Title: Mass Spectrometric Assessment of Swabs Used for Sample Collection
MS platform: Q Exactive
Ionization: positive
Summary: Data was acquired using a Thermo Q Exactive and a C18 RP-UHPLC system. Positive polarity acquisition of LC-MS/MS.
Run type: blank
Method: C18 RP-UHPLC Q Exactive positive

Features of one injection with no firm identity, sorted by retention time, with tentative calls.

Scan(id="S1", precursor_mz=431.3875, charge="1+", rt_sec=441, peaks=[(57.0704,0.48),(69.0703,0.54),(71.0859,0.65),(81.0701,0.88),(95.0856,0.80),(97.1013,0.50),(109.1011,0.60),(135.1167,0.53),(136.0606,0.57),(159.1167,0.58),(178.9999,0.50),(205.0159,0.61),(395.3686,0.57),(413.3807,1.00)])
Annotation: Likely formula C29H50O2 ([M+H]+, ion C29H51O2+). Likely class: Steroids and steroid derivatives. Confidence 0.92.
Chance of each structure for C29H50O2 [M+H]+: Stigmast-4-ene-3,6-diol, CCC(CCC(C)C1CCC2C3CC(O)C4=CC(O)CCC4(C)C3CCC12C)C(C)C: 19%; CCC(CCC(C)C1CCC2C3CC4OC45CC(O)CCC5(C)C3CCC12C)C(C)C: 4%; 24-Ethylcholest-14-ene-3,16-diol, CCC(CCC(C)C1C(O)C=C2C3CCC4CC(O)CCC4(C)C3CCC21C)C(C)C: 4%; none of these: 73%
Peaks: 57.0704 C4H9+; 69.0703 C5H9+; 71.0859 C5H11+; 81.0701 C6H9+; 95.0856 C7H11+; 97.1013 C7H13+; 109.1011 C8H13+; 135.1167 C10H15+; 159.1167 C12H15+; 395.3686 C29H47+ (loss of 2 H2O)

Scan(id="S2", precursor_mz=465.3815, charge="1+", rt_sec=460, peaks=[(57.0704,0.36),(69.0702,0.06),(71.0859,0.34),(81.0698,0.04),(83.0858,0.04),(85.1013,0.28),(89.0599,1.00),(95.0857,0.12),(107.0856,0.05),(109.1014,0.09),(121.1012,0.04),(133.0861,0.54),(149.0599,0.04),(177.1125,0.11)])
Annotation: Small ions: 133.0861 C6H13O3+, 109.1014 C8H13+, 107.0856 C8H11+, 95.0857 C7H11+, 89.0599 C4H9O2+, 85.1013 C6H13+, 71.0859 C5H11+, 69.0702 C5H9+, 57.0704 C4H9+. Possible markers: 133.0861 (polyethylene glycol unit), 89.0599 (polyethylene glycol unit).

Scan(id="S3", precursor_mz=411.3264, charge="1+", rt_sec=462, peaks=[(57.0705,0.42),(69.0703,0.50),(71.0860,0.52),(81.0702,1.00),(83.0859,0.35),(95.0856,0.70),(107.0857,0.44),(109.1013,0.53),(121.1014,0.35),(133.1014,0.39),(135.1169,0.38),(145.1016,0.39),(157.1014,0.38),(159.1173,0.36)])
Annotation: Ion formula probably C28H43O2+. This scan alone may not settle the call. Confidence 0.85.
Peaks: 57.0705 C4H9+; 69.0703 C5H9+; 71.0860 C5H11+; 81.0702 C6H9+; 83.0859 C6H11+; 95.0856 C7H11+; 107.0857 C8H11+; 109.1013 C8H13+; 133.1014 C10H13+; 135.1169 C10H15+; 145.1016 C11H13+; 157.1014 C12H13+; 159.1173 C12H15+

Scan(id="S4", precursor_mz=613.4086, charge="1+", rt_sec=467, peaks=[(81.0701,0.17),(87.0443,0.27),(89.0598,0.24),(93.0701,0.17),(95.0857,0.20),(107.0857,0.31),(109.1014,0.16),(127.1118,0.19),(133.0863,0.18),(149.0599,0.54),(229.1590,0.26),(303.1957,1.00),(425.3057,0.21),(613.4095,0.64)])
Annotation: Small ions: 133.0863 C6H13O3+, 127.1118 C8H15O+, 109.1014 C8H13+, 107.0857 C8H11+, 95.0857 C7H11+, 93.0701 C7H9+, 89.0598 C4H9O2+, 87.0443 C4H7O2+, 81.0701 C6H9+. Possible markers: 133.0863 (polyethylene glycol unit), 89.0598 (polyethylene glycol unit).

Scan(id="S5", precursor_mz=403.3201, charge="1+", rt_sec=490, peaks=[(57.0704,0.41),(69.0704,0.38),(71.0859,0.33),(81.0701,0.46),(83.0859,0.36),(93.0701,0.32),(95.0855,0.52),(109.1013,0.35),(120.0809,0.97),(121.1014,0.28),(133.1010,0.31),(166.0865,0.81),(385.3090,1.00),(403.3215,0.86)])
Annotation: Mass differences fit H2O to 385.3090. Small ions: 133.1010 C10H13+, 120.0809 C8H10N+, 109.1013 C8H13+, 95.0855 C7H11+, 93.0701 C7H9+, 83.0859 C6H11+, 81.0701 C6H9+, 71.0859 C5H11+, 69.0704 C5H9+, 57.0704 C4H9+. Possible markers: 120.0809 (phenylalanine immonium). Formula candidates: C20H44N4O2P+ (100% of fragment height).

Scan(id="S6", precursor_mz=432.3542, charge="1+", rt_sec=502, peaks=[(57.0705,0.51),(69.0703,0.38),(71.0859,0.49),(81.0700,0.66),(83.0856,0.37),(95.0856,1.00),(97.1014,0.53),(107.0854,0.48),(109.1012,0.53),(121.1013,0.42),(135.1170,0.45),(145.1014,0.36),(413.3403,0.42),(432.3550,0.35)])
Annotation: Ion formula probably C28H47O3+. What was isolated is the M+1 isotope of that ion. Confidence 0.74.

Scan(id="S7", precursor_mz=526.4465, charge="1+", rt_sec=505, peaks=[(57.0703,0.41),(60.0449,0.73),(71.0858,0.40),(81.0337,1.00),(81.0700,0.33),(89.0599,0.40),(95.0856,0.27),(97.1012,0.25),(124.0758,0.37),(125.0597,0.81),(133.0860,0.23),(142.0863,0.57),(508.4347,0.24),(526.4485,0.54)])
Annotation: Small ions: 142.0863 C7H12NO2+, 133.0860 C6H13O3+, 125.0597 C7H9O2+, 124.0758 C7H10NO+, 97.1012 C7H13+, 95.0856 C7H11+, 89.0599 C4H9O2+, 81.0700 C6H9+, 81.0337 C5H5O+, 71.0858 C5H11+, 60.0449 C2H6NO+, 57.0703 C4H9+. Possible markers: 133.0860 (polyethylene glycol unit), 89.0599 (polyethylene glycol unit).

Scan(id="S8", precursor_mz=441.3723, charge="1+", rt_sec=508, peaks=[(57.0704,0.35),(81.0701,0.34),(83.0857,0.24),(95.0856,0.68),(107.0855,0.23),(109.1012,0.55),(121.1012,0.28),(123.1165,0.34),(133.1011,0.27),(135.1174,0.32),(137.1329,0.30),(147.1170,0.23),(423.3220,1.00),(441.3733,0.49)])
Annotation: Likely formula C30H48O2 ([M+H]+, ion C30H49O2+). Likely class: Prenol lipids. Confidence 0.81.
Chance of each structure for C30H48O2 [M+H]+: allobetulone, CC1(C)CCC23CCC4(C)C(CCC5C6(C)CCC(=O)C(C)(C)C6CCC54C)C2C1OC3: 8%; Canophyllal, CC1C(=O)CCC2C1(C)CCC1C2(C)CCC2(C)C3CC(C)(C)CCC3(C=O)CCC12C: 6%; none of these: 86%
Peaks: 57.0704 C4H9+; 81.0701 C6H9+; 83.0857 C6H11+; 95.0856 C7H11+; 107.0855 C8H11+; 109.1012 C8H13+; 123.1165 C9H15+; 133.1011 C10H13+; 135.1174 C10H15+; 137.1329 C10H17+; 147.1170 C11H15+; 441.3733 C30H49O2+ precursor

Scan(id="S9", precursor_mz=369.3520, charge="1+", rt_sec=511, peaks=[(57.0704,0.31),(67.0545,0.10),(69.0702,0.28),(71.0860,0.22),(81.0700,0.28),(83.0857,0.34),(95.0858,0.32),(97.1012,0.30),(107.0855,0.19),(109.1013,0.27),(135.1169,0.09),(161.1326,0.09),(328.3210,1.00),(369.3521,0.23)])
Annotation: The ion is C27H45+. Likely class: Steroids and steroid derivatives. Confidence 1.00.
Chance of each structure: Cholestan-3-One, CC(C)CCCC(C)C1CCC2C3CCC4CC(=O)CCC4(C)C3CCC12C as [M+H-H2O]+: 18%; 5-beta-cholestan-3-beta,6-beta-diol, CC(C)CCCC(C)C1CCC2C3CC(O)C4CC(O)CCC4(C)C3CCC12C as [M+H-2H2O]+: 7%; 5beta-cholestane-3alpha,7alpha-diol, CC(C)CCCC(C)C1CCC2C3C(O)CC4CC(O)CCC4(C)C3CCC12C as [M+H-2H2O]+: 6%; 5alpha-Hydroxycholesterol, CC(C)CCCC(C)C1CCC2C3CCC4(O)CC(O)CCC4(C)C3CCC12C as [M+H-2H2O]+: 6%; CC(C)CCCC(C)C1CCC2C3CCC4CC(O)CC(O)C4(C)C3CCC12C as [M+H-2H2O]+: 5%; none of these: 58%
Peaks: 57.0704 C4H9+; 67.0545 C5H7+; 69.0702 C5H9+; 71.0860 C5H11+; 81.0700 C6H9+; 83.0857 C6H11+; 95.0858 C7H11+; 97.1012 C7H13+; 107.0855 C8H11+; 109.1013 C8H13+; 135.1169 C10H15+; 161.1326 C12H17+; 369.3521 C27H45+ precursor

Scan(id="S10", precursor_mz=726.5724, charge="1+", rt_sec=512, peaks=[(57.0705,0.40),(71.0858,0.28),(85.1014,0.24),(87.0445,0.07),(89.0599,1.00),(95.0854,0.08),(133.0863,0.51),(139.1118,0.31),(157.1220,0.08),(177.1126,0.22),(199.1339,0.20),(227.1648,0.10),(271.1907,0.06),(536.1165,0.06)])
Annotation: Likely formula C38H76O11 ([M+NH4]+, ion C38H80NO11+). Confidence 0.75.
Chance of each structure for C38H76O11 [M+NH4]+: CCCCCCCCC=CCCCCCCCCOCCOCCOCCOCCOCCOCCOCCOCCOCCOCCO: 38%; CCCCCCCCCCCCCCCCCCOCCOCCOCCOC=COCCOCCOCCOCCOCCOCCO: 5%; none of these: 57%
Peaks: 57.0705 C4H9+; 71.0858 C5H11+; 85.1014 C6H13+; 87.0445 C4H7O2+; 95.0854 C7H11+; 139.1118 C9H15O+; 157.1220 C9H17O2+; 199.1339 C11H19O3+; 227.1648 C13H23O3+; 271.1907 C15H27O4+

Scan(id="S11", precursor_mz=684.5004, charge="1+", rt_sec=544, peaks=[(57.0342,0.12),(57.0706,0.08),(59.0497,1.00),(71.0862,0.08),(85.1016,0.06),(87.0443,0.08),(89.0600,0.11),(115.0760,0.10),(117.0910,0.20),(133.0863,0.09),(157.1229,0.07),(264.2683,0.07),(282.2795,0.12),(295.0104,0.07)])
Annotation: Small ions: 157.1229 C9H17O2+, 133.0863 C6H13O3+, 117.0910 C6H13O2+, 115.0760 C6H11O2+, 89.0600 C4H9O2+, 87.0443 C4H7O2+, 85.1016 C6H13+, 71.0862 C5H11+, 59.0497 C3H7O+, 57.0706 C4H9+, 57.0342 C3H5O+.

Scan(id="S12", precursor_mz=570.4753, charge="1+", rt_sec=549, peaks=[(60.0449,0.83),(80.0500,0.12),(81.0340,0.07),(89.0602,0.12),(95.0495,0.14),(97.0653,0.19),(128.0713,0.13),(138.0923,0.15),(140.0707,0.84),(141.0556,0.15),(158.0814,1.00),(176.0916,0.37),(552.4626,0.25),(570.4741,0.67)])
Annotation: Small ions: 158.0814 C7H12NO3+, 140.0707 C7H10NO2+, 128.0713 C6H10NO2+, 97.0653 C6H9O+, 95.0495 C6H7O+, 89.0602 C4H9O2+, 81.0340 C5H5O+, 80.0500 C5H6N+, 60.0449 C2H6NO+.

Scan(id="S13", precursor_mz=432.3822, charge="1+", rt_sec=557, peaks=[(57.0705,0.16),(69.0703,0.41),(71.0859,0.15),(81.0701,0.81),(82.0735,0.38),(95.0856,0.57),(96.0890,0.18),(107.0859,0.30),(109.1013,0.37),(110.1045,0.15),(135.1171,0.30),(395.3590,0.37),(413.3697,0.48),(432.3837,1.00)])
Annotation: Ion formula probably C28H50NO2+. Another ion of the same compound would help confirm this. Confidence 0.77.
Peaks: 57.0705 C4H9+; 69.0703 C5H9+; 71.0859 C5H11+; 81.0701 C6H9+; 95.0856 C7H11+; 107.0859 C8H11+; 109.1013 C8H13+; 135.1171 C10H15+; 432.3837 C28H50NO2+ precursor

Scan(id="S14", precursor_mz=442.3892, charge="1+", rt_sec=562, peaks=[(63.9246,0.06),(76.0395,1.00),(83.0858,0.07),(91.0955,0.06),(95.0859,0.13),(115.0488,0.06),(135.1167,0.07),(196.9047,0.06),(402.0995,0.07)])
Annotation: Ion formula probably C26H52NO4+. Likely class: Carboxylic acids and derivatives. Confidence 0.89.
Peaks: 76.0395 C2H6NO2+; 83.0858 C6H11+; 95.0859 C7H11+; 135.1167 C10H15+
